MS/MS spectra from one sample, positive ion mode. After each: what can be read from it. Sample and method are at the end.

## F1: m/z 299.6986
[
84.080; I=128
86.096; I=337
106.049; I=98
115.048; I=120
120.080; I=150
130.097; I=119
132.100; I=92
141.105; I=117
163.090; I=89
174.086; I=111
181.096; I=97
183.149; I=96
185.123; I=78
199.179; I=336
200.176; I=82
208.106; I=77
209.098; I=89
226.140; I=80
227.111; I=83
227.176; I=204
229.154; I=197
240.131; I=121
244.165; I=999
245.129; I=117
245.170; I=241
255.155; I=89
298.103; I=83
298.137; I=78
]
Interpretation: By mass alone: 86.096 C5H12N+, 84.080 C5H10N+. No formula scored well. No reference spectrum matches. RT = 1.7 min

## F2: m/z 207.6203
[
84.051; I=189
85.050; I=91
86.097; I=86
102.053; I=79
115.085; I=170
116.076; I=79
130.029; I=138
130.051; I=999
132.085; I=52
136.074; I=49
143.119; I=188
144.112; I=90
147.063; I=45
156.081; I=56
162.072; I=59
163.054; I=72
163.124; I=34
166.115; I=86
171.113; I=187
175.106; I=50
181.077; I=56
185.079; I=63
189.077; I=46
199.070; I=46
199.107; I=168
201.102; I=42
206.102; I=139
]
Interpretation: No formula scored well. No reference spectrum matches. RT = 1.8 min

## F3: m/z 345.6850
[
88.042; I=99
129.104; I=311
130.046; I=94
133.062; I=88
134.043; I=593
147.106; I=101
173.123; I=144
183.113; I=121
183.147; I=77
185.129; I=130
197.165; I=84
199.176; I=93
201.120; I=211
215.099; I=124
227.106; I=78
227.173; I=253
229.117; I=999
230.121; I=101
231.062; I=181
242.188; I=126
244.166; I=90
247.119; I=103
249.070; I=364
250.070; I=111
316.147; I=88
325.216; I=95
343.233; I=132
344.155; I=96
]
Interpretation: No formula scored well. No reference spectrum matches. RT = 1.8 min

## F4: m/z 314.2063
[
86.101; I=172
104.054; I=132
110.074; I=295
116.071; I=303 C5H10NO2+ (loss of C10H18N2O2)
143.117; I=88 C7H15N2O+ (loss of C8H13NO3)
153.067; I=85 C7H9N2O2+ (loss of C8H19NO2)
169.133; I=214 C9H17N2O+ (loss of C6H11NO3)
175.119; I=114
183.077; I=92 C8H11N2O3+ (loss of C7H17NO)
197.127; I=473 C10H17N2O2+ (loss of C5H11NO2)
199.174; I=116
203.101; I=93 C8H15N2O4+ (loss of C7H13N)
203.129; I=83 C10H19O4+ (loss of C5H9N3)
215.140; I=609 C10H19N2O3+ (loss of C5H9NO)
217.139; I=87
217.156; I=131 C10H21N2O3+ (loss of C5H7NO)
226.137; I=81
226.157; I=111 C11H20N3O2+ (loss of C4H8O2)
227.110; I=121
227.173; I=199 C12H23N2O2+ (loss of C3H5NO2)
229.114; I=103
240.132; I=150 C11H18N3O3+ (loss of C4H10O)
244.167; I=202 C11H22N3O3+ (loss of C4H6O)
254.104; I=105
271.139; I=82
287.164; I=84
298.116; I=111
314.206; I=999 precursor
]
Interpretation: C15H28N3O4+; most likely C15H27N3O4 as [M+H]+. No structure assigned. A better scan would help confirm this. (p = 0.91). RT = 1.8 min.
Chance of each structure for C15H27N3O4 [M+H]+: Pro-Val-Val, CC(C)C(NC(=O)C(NC(=O)C1CCCN1)C(C)C)C(=O)O, p=0.47; Val-Pro-Val, CC(C)C(N)C(=O)N1CCCC1C(=O)NC(C(=O)O)C(C)C, p=0.04; not listed, p=0.49

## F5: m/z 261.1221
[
84.083; I=10
86.098; I=29 C5H12N+ (loss of C9H5NO3)
98.058; I=12 C5H8NO+ (loss of C9H9NO2)
107.049; I=64 C7H7O+ (loss of C7H10N2O2)
110.071; I=11
120.079; I=12 C8H10N+ (loss of C6H7NO3)
129.100; I=19 C6H13N2O+ (loss of C8H4O2)
136.076; I=71 C8H10NO+ (loss of C6H7NO2)
137.080; I=12
147.081; I=7 C10H11O+ (loss of C4H6N2O2)
154.074; I=12
155.081; I=30 C7H11N2O2+ (loss of C7H6O)
156.082; I=18 C11H10N+ (loss of C3H7NO3)
157.133; I=65
166.086; I=8 C9H12NO2+ (loss of C5H5NO)
171.103; I=12
178.132; I=8
185.127; I=31
188.070; I=12 C11H10NO2+ (loss of C3H7NO)
188.104; I=15
197.127; I=17
226.157; I=12
233.122; I=41
234.131; I=9
241.128; I=12
244.163; I=49
258.151; I=9
261.121; I=999 precursor
]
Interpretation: [M+H]+ of C14H16N2O3; probably cyclo(tyrosyl-prolyl), O=C1NC(Cc2ccc(O)cc2)C(=O)N2CCCC12 or a near isomer. Likely class: Carboxylic acids and derivatives. (p = 0.72). RT = 1.9 min.
Chance of each structure for C14H16N2O3 [M+H]+: cyclo(tyrosyl-prolyl), O=C1NC(Cc2ccc(O)cc2)C(=O)N2CCCC12, p=0.72; O=C1NC2CCCN(C2=O)C1Cc1ccc(O)cc1, p=0.04; not listed, p=0.24

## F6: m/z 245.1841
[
84.047; I=10
84.082; I=15 C5H10N+ (loss of C7H15NO3)
86.096; I=202 C5H12N+ (loss of C7H13NO3)
87.097; I=11
110.065; I=12
118.088; I=10 C5H12NO2+ (loss of C7H13NO)
120.075; I=21
127.047; I=10
129.059; I=12
129.103; I=63 C6H13N2O+ (loss of C6H12O2)
130.085; I=30 C6H12NO2+ (loss of C6H13NO)
132.098; I=38
147.113; I=27 C6H15N2O2+ (loss of C6H10O)
168.112; I=12
182.148; I=15
184.097; I=17
197.104; I=13
199.177; I=38
201.125; I=28 C9H17N2O3+ (loss of C3H8)
212.139; I=13
217.129; I=15
227.126; I=10
227.173; I=13 C12H23N2O2+ (loss of H2O)
228.163; I=14
229.112; I=23
233.062; I=13
243.223; I=11
245.184; I=999 precursor
]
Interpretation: C12H25N2O3+; most likely C12H24N2O3 as [M+H]+. No structure assigned. Likely class: Carboxylic acids and derivatives. (p = 0.78). RT = 1.9 min.
Chance of each structure for C12H24N2O3 [M+H]+: Leucylleucine, CC(C)CC(N)C(=O)NC(CC(C)C)C(=O)O, p=0.10; H-Leu-Ile-OH, CCC(C)C(NC(=O)C(N)CC(C)C)C(=O)O, p=0.05; not listed, p=0.85

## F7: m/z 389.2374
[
86.095; I=113 C5H12N+
129.100; I=115
143.116; I=86
157.096; I=96 C7H13N2O2+
171.113; I=112 C8H15N2O2+
173.127; I=110 C8H17N2O2+
187.108; I=97 C8H15N2O3+
187.143; I=74 C9H19N2O2+
201.125; I=106
203.136; I=86
215.133; I=78
217.120; I=206
219.125; I=105
226.120; I=97
229.153; I=999 C11H21N2O3+ (loss of C6H12N2O3)
230.153; I=243 C15H20NO+ (loss of C2H13N3O5)
233.091; I=88
233.148; I=168 C10H21N2O4+ (loss of C7H12N2O2)
242.195; I=79
244.131; I=467
261.124; I=81 C14H17N2O3+ (loss of C3H16N2O3)
270.181; I=312 C13H24N3O3+ (loss of C4H9NO3)
272.163; I=73
300.190; I=75 C14H26N3O4+ (loss of C3H7NO2)
370.217; I=76
371.229; I=161 C17H31N4O5+ (loss of H2O)
387.220; I=325
389.235; I=378 precursor
]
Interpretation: C17H33N4O6+; most likely C17H32N4O6 as [M+H]+. No structure assigned. A better scan would help confirm this. (p = 0.92). RT = 2.0 min

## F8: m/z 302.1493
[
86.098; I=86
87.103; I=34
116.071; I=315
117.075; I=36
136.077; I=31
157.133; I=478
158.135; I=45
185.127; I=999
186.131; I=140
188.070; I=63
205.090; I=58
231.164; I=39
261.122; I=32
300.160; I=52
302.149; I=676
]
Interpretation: Ranked ion formulas (unconfirmed): C16H20N3O3+ (71% of fragment height). If right, neutral C16H19N3O3, [M+H]+. Assuming C16H20N3O3+: peaks explained: 188.070 C11H10NO2+, 116.071 C5H10NO2+, 86.098 C5H12N+. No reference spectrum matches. RT = 2.0 min

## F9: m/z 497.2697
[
155.081; I=125 C7H11N2O2+
213.086; I=72
230.112; I=999
231.115; I=102
244.127; I=34
268.163; I=32
497.269; I=625 precursor
]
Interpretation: [M+H]+ of C22H36N6O7; a weak lead is CCC(C)C(NC(=O)C1CCCN1C(=O)CN)C(=O)N1CCCC1C(=O)NC(CC(N)=O)C(=O)O or something close to it. Likely class: Polypeptides. (p = 0.52). RT = 2.0 min.
Chance of each structure for C22H36N6O7 [M+H]+: CCC(C)C(NC(=O)C1CCCN1C(=O)CN)C(=O)N1CCCC1C(=O)NC(CC(N)=O)C(=O)O, p=0.30; CC(C)CC(NC(=O)C1CCCN1C(=O)CN)C(=O)N1CCCC1C(=O)NC(CC(N)=O)C(=O)O (in silico), p=0.10; not listed, p=0.60

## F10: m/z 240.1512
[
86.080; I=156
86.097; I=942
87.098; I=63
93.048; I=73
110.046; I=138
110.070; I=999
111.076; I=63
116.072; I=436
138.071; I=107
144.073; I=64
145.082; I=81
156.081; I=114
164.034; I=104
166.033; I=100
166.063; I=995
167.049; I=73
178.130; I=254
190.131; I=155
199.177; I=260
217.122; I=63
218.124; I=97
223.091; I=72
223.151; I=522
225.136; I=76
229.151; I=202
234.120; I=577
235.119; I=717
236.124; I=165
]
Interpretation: By mass alone: 86.097 C5H12N+. No formula scored well. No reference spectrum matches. RT = 2.1 min

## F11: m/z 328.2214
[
86.097; I=45 C5H12N+
116.071; I=999 C5H10NO2+
117.074; I=62
183.149; I=40 C10H19N2O+ (loss of C6H11NO3)
185.164; I=466 C10H21N2O+ (loss of C6H9NO3)
186.166; I=38
211.143; I=41 C11H19N2O2+ (loss of C5H11NO2)
213.158; I=746 C11H21N2O2+ (loss of C5H9NO2)
214.161; I=88
229.154; I=51 C11H21N2O3+ (loss of C5H9NO)
326.206; I=34
328.222; I=191 precursor
]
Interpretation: [M+H]+ of C16H29N3O4; a weak lead is Ile-Val-Pro, CCC(C)C(N)C(=O)NC(C(=O)N1CCCC1C(=O)O)C(C)C or something close to it. (p = 0.52). RT = 2.1 min.
Chance of each structure for C16H29N3O4 [M+H]+: Val-Leu-Pro, CC(C)CC(NC(=O)C(N)C(C)C)C(=O)N1CCCC1C(=O)O, p=0.29; Val-Ile-Pro, CCC(C)C(NC(=O)C(N)C(C)C)C(=O)N1CCCC1C(=O)O, p=0.14; Ile-Val-Pro, CCC(C)C(N)C(=O)NC(C(=O)N1CCCC1C(=O)O)C(C)C, p=0.06; Leu-Val-Pro, CC(C)CC(N)C(=O)NC(C(=O)N1CCCC1C(=O)O)C(C)C, p=0.05; not listed, p=0.46

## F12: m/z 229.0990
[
125.072; I=62 C6H9N2O+ (loss of C4H8OS)
129.103; I=48 C6H13N2O+ (loss of C4H4OS)
153.100; I=29
181.097; I=909 C9H13N2O2+ (loss of CH4S)
182.099; I=106
212.036; I=71
229.098; I=999 precursor
]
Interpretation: [M+H]+ of C10H16N2O2S; a weak lead is cyclo(methionylpropyl), CSCCC1NC(=O)C2CCCN2C1=O or something close to it. Likely class: Carboxylic acids and derivatives. (p = 0.60). RT = 2.2 min.
Chance of each structure for C10H16N2O2S [M+H]+: cyclo(methionylpropyl), CSCCC1NC(=O)C2CCCN2C1=O, p=0.60; not listed, p=0.40

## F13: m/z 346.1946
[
84.048; I=79
86.097; I=75 C5H12N+
110.073; I=171
120.080; I=171 C8H10N+
132.101; I=310 C6H14NO2+
143.114; I=174
156.078; I=78
169.093; I=109
173.128; I=169 C8H17N2O2+ (loss of C7H11NO4)
175.110; I=218
183.110; I=163
185.161; I=124
187.107; I=824 C8H15N2O3+ (loss of C7H13NO3)
188.107; I=110
200.136; I=180
201.121; I=473 C9H17N2O3+ (loss of C6H11NO3)
215.102; I=999 C9H15N2O4+ (loss of C6H13NO2)
216.107; I=106
226.115; I=187
228.135; I=74 C10H18N3O3+ (loss of C5H10O3)
229.118; I=328 C10H17N2O4+ (loss of C5H11NO2)
231.112; I=89 C13H15N2O2+ (loss of C2H13NO4)
244.165; I=111 C11H22N3O3+ (loss of C4H6O3)
247.125; I=265
269.159; I=95
328.190; I=118
344.206; I=116
346.191; I=498
]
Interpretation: C15H28N3O6+; most likely C15H27N3O6 as [M+H]+. No structure assigned. A better scan would help confirm this. (p = 0.90). RT = 2.2 min.
Chance of each structure for C15H27N3O6 [M+H]+: Val-Asp-Leu, CC(C)CC(NC(=O)C(CC(=O)O)NC(=O)C(N)C(C)C)C(=O)O, p=0.07; Val-Asp-Ile, CCC(C)C(NC(=O)C(CC(=O)O)NC(=O)C(N)C(C)C)C(=O)O, p=0.05; Asp-Val-Leu, CC(C)CC(NC(=O)C(NC(=O)C(N)CC(=O)O)C(C)C)C(=O)O, p=0.03; not listed, p=0.85

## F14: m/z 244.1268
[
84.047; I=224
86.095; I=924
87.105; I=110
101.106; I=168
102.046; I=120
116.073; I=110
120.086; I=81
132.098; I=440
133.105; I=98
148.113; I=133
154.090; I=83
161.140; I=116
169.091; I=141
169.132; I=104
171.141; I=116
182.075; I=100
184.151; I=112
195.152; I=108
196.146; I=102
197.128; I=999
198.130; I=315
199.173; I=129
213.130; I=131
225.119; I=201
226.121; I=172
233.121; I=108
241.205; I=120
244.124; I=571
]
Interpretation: Tentative composition C10H18N3O4+. A better scan would help confirm this. RT = 2.3 min

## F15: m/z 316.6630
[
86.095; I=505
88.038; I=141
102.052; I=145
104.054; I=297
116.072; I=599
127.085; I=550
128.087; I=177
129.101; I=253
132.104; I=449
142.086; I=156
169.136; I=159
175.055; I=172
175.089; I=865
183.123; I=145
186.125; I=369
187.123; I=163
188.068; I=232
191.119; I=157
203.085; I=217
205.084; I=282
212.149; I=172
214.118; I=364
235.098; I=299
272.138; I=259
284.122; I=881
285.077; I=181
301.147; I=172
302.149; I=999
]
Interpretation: By mass alone: 116.072 C5H10NO2+, 88.038 C3H6NO2+, 86.095 C5H12N+. No formula scored well. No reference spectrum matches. RT = 2.4 min

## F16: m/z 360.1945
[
104.052; I=58
110.071; I=26 C5H8N3+
116.072; I=138 C5H10NO2+
120.082; I=35 C8H10N+
128.111; I=40
158.119; I=29 C8H16NO2+
181.095; I=39 C9H13N2O2+ (loss of C10H13NO2)
201.101; I=44 C12H13N2O+ (loss of C7H13NO3)
213.122; I=27 C10H17N2O3+ (loss of C9H9NO)
215.145; I=24
217.133; I=354 C13H17N2O+ (loss of C6H9NO3)
218.135; I=54
219.133; I=27 C9H19N2O4+ (loss of C10H7N)
225.124; I=32 C11H17N2O3+ (loss of C8H9NO)
229.103; I=60 C18H13+ (loss of CH13N3O4)
229.154; I=464 C11H21N2O3+ (loss of C8H5NO)
230.159; I=42
243.139; I=41 C16H19O2+ (loss of C3H7N3O2)
244.168; I=21 C16H22NO+ (loss of C3H4N2O3)
245.126; I=472 C14H17N2O2+ (loss of C5H9NO2)
246.132; I=71
263.138; I=85 C14H19N2O3+ (loss of C5H7NO)
264.140; I=20
284.191; I=21
312.192; I=34
330.201; I=73
342.179; I=32 C19H24N3O3+ (loss of H2O)
360.194; I=999 precursor
]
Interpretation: [M+H]+ of C19H25N3O4; a weak lead is Pro-Phe-Pro, O=C(NC(Cc1ccccc1)C(=O)N1CCCC1C(=O)O)C1CCCN1 or something close to it. Likely class: Polypeptides. A better scan would help confirm this. (p = 0.63). RT = 2.4 min.
Chance of each structure for C19H25N3O4 [M+H]+: Pro-Phe-Pro, O=C(NC(Cc1ccccc1)C(=O)N1CCCC1C(=O)O)C1CCCN1, p=0.63; Phe-Pro-Pro, NC(Cc1ccccc1)C(=O)N1CCCC1C(=O)N1CCCC1C(=O)O, p=0.06; not listed, p=0.31

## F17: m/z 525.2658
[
110.077; I=31
116.072; I=41 C5H10NO2+
203.078; I=32
211.146; I=48
213.125; I=39
217.116; I=56
226.118; I=54 C10H16N3O3+
227.095; I=67 C12H11N4O+
229.129; I=42 C9H17N4O3+
229.154; I=51 C11H21N2O3+
230.115; I=32
243.135; I=32
244.128; I=999
245.132; I=125
281.144; I=34
314.168; I=160
316.187; I=33
357.214; I=30
379.187; I=35
522.247; I=32
523.275; I=45
525.264; I=223 precursor
]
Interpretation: C23H37N6O8+; most likely C23H36N6O8 as [M+H]+. No structure assigned. Likely class: Polypeptides. A better scan would help confirm this. (p = 0.82). RT = 2.4 min

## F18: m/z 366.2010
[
86.100; I=72
106.048; I=99
116.067; I=65
118.088; I=46 C5H12NO2+
120.078; I=79
128.107; I=52 C7H14NO+
166.086; I=569 C9H12NO2+
167.081; I=125 C8H11N2O2+ (loss of C10H17NO3)
173.128; I=215 C8H17N2O2+ (loss of C10H11NO3)
175.090; I=96
201.124; I=916 C9H17N2O3+ (loss of C9H11NO2)
202.128; I=76
203.083; I=65
207.111; I=79
211.105; I=46 C10H15N2O3+ (loss of C8H13NO2)
215.138; I=52 C10H19N2O3+ (loss of C8H9NO2)
226.162; I=46
229.154; I=163 C11H21N2O3+ (loss of C7H7NO2)
235.108; I=127 C12H15N2O3+ (loss of C6H13NO2)
244.138; I=56
244.165; I=90 C11H22N3O3+ (loss of C7H6O2)
251.122; I=46
253.116; I=553 C12H17N2O4+ (loss of C6H11NO)
254.122; I=108
330.176; I=76
337.178; I=52 C17H25N2O5+ (loss of CH3N)
348.202; I=72
366.201; I=999 precursor
]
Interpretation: Tentative composition C18H28N3O5+. (p = 0.54). RT = 2.5 min.
Chance of each structure for C18H27N3O5 [M+H]+: Leu-Ser-Phe, CC(C)CC(N)C(=O)NC(CO)C(=O)NC(Cc1ccccc1)C(=O)O, p=0.19; Ser-Leu-Phe, CC(C)CC(NC(=O)C(N)CO)C(=O)NC(Cc1ccccc1)C(=O)O, p=0.10; Ser-Ile-Phe, CCC(C)C(NC(=O)C(N)CO)C(=O)NC(Cc1ccccc1)C(=O)O, p=0.07; Ile-Ser-Phe, CCC(C)C(N)C(=O)NC(CO)C(=O)NC(Cc1ccccc1)C(=O)O, p=0.05; CC(C)CC(NC(=O)C(O)CN)C(=O)NC(Cc1ccccc1)C(=O)O, p=0.04; not listed, p=0.55

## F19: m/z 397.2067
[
116.069; I=66 C5H10NO2+
127.088; I=37
155.080; I=46 C7H11N2O2+
169.059; I=35
173.127; I=55 C8H17N2O2+
183.073; I=71
183.148; I=253 C10H19N2O+
184.150; I=42
185.127; I=215 C9H17N2O2+
201.126; I=51
211.142; I=42 C11H19N2O2+ (loss of C7H10N2O4)
213.126; I=31
215.138; I=153 C10H19N2O3+ (loss of C8H10N2O3)
229.153; I=999 C11H21N2O3+ (loss of C7H8N2O3)
230.157; I=138
238.116; I=48
239.178; I=50
266.110; I=385
267.119; I=52 C14H19O5+ (loss of C4H10N4O)
284.197; I=305 C14H26N3O3+ (loss of C4H3NO3)
286.166; I=39
351.200; I=952 C17H27N4O4+ (loss of CH2O2)
352.206; I=227
379.194; I=176 C18H27N4O5+ (loss of H2O)
380.189; I=37
397.207; I=699 precursor
]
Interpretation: C18H29N4O6+; most likely C18H28N4O6 as [M+H]+. No structure assigned. (p = 0.86). RT = 2.5 min.
Chance of each structure for C18H28N4O6 [M+H]+: CCC(C)C(NC(=O)C1CCCN1C(=O)CNC(=O)C1CCC(=O)N1)C(=O)O (in silico), p=0.06; CC(C)CC(NC(=O)C1CCCN1C(=O)CNC(=O)C1CCC(=O)N1)C(=O)O (in silico), p=0.04; not listed, p=0.90

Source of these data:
Source: Staphylococcus warneri
Instrument: maXis
Medium: Tryptic Soy Broth
Material: bacterial culture supernatant extract
Setting: healthy human skin isolate
Extract: methanol
Dataset: Staphylococcus healthy skin isolates
